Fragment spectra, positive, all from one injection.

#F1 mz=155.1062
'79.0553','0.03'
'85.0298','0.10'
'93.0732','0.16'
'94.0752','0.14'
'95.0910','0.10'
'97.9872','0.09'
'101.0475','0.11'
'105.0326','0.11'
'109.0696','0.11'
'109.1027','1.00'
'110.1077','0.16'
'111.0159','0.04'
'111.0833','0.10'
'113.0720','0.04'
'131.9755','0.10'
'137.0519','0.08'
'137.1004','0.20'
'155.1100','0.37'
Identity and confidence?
Assigned ions: 109.1027 C8H13+, 85.0298 C4H5O2+. Likely formula C9H14O2 ([M+H]+, ion C9H15O2+). RT 1.9 min.

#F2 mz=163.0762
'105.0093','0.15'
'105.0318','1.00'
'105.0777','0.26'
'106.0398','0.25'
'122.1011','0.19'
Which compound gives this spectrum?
Tentative formulas, best first: C10H11O2+, score 0.47. RT 2.0 min.

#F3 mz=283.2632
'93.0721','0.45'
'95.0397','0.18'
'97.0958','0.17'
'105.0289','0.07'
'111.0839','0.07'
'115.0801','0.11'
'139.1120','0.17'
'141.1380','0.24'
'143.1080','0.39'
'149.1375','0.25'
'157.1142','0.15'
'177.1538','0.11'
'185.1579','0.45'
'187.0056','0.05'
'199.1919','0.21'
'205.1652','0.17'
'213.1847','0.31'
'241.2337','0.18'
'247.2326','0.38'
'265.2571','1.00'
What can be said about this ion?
Fragment formulas: 213.1847 C13H25O2+, 143.1080 C8H15O2+, 139.1120 C9H15O+. Ion formula probably C18H35O2+. Some main peaks are unassigned, so the spectrum may be mixed. RT 1.6 min.

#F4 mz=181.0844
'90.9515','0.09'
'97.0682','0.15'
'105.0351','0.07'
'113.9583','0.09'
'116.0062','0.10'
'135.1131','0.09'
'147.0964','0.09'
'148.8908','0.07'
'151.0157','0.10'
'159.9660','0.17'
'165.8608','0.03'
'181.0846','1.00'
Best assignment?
Ion formula probably C10H13O3+. This scan alone may not settle the call. RT 1.6 min.

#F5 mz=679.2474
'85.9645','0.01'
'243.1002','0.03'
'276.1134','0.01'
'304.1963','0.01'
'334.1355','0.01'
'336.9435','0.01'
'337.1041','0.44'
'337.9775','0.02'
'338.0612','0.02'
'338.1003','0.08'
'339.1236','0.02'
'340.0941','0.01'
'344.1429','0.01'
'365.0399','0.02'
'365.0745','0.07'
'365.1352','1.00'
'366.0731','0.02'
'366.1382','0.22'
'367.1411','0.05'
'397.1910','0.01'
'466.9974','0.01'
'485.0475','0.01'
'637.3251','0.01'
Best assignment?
Ion formula probably C35H35N8O5S+. This scan alone may not settle the call. Confidence 0.60. RT 1.5 min.
Chance of each structure for C35H34N8O5S [M+H]+: [C-]#[N+]C(=Cc1cc2c(s1)-c1ccc(N(C)CCOC(=O)NCc3ccc(COc4nc(N)nc5nc[nH]c45)cc3)cc1C2(C)C)C(=O)OC, p=0.17 | COC(=O)C(C#N)=Cc1cc2c(s1)-c1ccc(N(C)CCOC(=O)NCc3ccc(COc4nc(N)nc5nc[nH]c45)cc3)cc1C2(C)C, p=0.08 | something else, p=0.75

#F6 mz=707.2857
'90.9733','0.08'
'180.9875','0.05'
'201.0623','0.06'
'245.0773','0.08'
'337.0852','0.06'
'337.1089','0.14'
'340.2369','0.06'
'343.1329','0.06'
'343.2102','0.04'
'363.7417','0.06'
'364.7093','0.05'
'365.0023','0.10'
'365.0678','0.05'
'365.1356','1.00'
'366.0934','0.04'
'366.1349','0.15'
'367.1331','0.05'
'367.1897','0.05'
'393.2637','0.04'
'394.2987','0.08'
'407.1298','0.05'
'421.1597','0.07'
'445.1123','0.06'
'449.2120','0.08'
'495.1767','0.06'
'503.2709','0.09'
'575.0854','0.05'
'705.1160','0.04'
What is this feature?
Ion formula probably C40H44NaO10+. This ion alone may not settle the call. Confidence 0.55. RT 1.8 min.

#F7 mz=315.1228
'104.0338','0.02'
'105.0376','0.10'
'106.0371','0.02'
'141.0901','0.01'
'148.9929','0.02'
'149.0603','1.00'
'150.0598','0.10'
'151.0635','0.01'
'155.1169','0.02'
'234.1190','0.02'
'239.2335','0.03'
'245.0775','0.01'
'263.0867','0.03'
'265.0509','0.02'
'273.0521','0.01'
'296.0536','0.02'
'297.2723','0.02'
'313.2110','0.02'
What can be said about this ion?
[M+H]+ of C18H18O5, probably Diethylene glycol dibenzoate, O=C(OCCOCCOC(=O)c1ccccc1)c1ccccc1. This scan alone may not settle the call. Confidence 0.86. RT 2.0 min.
Chance of each structure for C18H18O5 [M+H]+: Diethylene glycol dibenzoate, O=C(OCCOCCOC(=O)c1ccccc1)c1ccccc1, p=0.86 | something else, p=0.14

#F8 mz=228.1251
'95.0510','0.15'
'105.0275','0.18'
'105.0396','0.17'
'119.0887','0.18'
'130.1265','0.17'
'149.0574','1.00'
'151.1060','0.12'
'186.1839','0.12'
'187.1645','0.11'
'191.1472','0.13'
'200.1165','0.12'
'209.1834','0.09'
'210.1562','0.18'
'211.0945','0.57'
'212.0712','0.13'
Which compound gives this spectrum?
Ion formula probably C11H18NO4+. This scan alone may not settle the call. Some main peaks are unassigned, so the spectrum may be mixed. RT 1.8 min.

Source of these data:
Mass spectrometer: maXis
Method: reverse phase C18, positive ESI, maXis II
Run type: blank
Project: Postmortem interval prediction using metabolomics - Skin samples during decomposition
